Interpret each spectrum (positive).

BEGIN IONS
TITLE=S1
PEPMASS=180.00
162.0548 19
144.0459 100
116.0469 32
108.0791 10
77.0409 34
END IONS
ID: Reads as inorganic or metal-containing ion. A better scan would help confirm this. Elutes at 222 s.

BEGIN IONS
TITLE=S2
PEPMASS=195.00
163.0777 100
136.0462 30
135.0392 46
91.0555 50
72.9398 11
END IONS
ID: Reads as inorganic or metal-containing ion. A better scan would help confirm this. Elutes at 220 s.

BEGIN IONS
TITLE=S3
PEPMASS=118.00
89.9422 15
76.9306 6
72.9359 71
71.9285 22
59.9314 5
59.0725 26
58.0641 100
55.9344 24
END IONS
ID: Reads as inorganic or metal-containing ion. Elutes at 219 s.

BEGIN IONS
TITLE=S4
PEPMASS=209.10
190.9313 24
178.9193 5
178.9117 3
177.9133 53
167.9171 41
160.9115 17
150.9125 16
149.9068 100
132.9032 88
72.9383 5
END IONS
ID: Reads as inorganic or metal-containing ion. Elutes at 222 s.

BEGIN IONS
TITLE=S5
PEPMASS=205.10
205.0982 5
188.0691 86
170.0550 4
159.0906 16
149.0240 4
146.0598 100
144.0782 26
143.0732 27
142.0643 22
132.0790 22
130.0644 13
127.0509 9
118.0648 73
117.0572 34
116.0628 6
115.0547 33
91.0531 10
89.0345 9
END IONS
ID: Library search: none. No formula scored well. The spectrum may be mixed. Elutes at 222 s.

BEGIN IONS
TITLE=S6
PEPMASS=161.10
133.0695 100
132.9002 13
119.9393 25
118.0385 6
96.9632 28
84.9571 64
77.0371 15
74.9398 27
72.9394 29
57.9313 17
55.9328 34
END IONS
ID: Reads as inorganic or metal-containing ion. A better scan would help confirm this. Elutes at 219 s.

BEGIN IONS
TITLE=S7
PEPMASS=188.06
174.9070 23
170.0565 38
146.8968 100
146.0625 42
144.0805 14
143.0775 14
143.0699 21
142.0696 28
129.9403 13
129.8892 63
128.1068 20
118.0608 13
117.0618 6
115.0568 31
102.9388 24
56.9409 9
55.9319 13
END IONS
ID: Reads as inorganic or metal-containing ion. A better scan would help confirm this. Elutes at 221 s.

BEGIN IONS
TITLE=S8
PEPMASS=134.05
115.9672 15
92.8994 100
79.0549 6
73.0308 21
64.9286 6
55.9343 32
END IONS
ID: Reads as inorganic or metal-containing ion. A better scan would help confirm this. Elutes at 223 s.

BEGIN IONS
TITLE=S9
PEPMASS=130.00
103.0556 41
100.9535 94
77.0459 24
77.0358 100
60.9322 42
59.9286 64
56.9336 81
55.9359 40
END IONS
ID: Reads as inorganic or metal-containing ion. A better scan would help confirm this. Elutes at 222 s.

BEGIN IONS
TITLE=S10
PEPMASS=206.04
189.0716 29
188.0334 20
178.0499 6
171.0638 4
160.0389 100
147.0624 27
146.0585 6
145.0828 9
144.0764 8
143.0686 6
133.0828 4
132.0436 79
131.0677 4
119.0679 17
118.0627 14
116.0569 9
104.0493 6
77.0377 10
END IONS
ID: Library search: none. No formula scored well. Elutes at 223 s.

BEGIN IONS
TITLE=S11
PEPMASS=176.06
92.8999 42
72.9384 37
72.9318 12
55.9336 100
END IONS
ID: Reads as inorganic or metal-containing ion. A better scan would help confirm this. Elutes at 220 s.

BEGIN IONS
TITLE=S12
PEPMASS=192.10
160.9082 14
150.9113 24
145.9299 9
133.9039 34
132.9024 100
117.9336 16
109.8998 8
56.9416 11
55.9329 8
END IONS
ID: Reads as inorganic or metal-containing ion. A better scan would help confirm this. Elutes at 221 s.

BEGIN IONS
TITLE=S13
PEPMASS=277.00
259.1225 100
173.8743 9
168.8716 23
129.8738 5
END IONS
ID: Reads as inorganic or metal-containing ion. A better scan would help confirm this. Elutes at 219 s.

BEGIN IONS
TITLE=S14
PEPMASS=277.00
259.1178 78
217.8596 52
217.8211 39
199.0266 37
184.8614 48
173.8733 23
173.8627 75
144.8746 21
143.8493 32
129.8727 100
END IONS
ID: Reads as inorganic or metal-containing ion. A better scan would help confirm this. The spectrum may be mixed. Elutes at 222 s.

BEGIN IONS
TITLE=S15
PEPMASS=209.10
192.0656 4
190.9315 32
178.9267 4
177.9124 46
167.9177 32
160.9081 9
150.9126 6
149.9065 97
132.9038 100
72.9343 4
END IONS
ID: Reads as inorganic or metal-containing ion. The spectrum may be mixed. Elutes at 220 s.

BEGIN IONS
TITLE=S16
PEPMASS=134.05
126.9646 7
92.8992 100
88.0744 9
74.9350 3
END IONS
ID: Reads as inorganic or metal-containing ion. A better scan would help confirm this. Elutes at 221 s.

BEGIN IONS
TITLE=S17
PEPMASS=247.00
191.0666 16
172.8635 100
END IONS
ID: Reads as inorganic or metal-containing ion. A better scan would help confirm this. The spectrum may be mixed. Elutes at 223 s.

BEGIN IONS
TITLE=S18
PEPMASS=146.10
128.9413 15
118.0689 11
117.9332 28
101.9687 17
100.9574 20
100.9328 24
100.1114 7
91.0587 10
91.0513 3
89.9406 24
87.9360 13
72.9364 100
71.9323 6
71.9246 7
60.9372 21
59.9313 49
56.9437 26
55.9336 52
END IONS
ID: Reads as inorganic or metal-containing ion. Elutes at 221 s.

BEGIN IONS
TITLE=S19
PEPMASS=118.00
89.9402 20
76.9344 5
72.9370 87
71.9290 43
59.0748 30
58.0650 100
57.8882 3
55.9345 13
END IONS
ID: Reads as inorganic or metal-containing ion. Elutes at 222 s.

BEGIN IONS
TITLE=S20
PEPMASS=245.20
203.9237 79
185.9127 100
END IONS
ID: Reads as inorganic or metal-containing ion. A better scan would help confirm this. Elutes at 220 s.

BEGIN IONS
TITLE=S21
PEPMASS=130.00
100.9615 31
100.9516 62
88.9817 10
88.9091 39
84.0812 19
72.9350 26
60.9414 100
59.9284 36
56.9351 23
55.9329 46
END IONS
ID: Reads as inorganic or metal-containing ion. Elutes at 219 s.

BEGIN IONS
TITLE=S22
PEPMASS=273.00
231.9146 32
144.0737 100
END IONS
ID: Reads as inorganic or metal-containing ion. A better scan would help confirm this. Elutes at 223 s.

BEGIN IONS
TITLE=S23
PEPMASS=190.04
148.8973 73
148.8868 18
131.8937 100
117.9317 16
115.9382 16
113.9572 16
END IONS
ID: Reads as inorganic or metal-containing ion. A better scan would help confirm this. Elutes at 221 s.

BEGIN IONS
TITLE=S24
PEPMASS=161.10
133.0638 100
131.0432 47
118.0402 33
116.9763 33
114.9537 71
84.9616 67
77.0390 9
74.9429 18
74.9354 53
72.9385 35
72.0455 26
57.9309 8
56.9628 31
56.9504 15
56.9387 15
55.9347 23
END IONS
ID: Reads as inorganic or metal-containing ion. Elutes at 222 s.

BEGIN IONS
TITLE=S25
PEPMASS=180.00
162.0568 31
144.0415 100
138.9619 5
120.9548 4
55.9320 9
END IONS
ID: Reads as inorganic or metal-containing ion. A better scan would help confirm this. Elutes at 220 s.

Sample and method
MS platform: ABI Sciex 5600 TripleTOF
Study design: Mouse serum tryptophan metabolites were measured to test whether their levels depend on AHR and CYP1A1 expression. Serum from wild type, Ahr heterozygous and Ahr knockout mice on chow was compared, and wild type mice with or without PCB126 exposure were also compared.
Run type: standard
This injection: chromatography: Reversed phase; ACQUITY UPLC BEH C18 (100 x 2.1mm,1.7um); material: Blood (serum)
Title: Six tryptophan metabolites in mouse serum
